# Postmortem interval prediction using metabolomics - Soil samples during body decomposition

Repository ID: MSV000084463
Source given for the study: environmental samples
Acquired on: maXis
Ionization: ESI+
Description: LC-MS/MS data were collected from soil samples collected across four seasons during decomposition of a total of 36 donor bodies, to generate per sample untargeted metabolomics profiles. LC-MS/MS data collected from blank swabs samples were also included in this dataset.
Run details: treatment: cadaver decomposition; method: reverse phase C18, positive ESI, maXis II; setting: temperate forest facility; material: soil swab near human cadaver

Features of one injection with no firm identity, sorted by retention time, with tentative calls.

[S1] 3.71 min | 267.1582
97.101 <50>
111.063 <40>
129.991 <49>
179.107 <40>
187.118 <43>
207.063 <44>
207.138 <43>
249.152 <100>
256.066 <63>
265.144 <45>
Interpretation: Losses from the precursor: C2H4O2 to 207.138. By mass alone: 97.101 C7H13+. Formula: undetermined. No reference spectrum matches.

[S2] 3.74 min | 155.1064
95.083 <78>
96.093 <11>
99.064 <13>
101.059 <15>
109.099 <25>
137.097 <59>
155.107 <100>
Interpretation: C9H15O2+; most likely C9H14O2 as [M+H]+. No structure assigned.
Peak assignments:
  m/z 101.059 C5H9O2+ (loss of C4H6)
  m/z 109.099 C8H13+ (loss of CH2O2)
  m/z 137.097 C9H13O+ (loss of H2O)
  m/z 155.107 precursor

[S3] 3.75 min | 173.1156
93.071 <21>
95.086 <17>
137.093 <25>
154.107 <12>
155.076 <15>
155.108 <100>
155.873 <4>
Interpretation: C9H17O3+; most likely C9H16O3 as [M+H]+. No structure assigned.
Peak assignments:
  m/z 93.071 C7H9+ (loss of C2H8O3)
  m/z 95.086 C7H11+ (loss of C2H6O3)
  m/z 155.108 C9H15O2+ (loss of H2O)
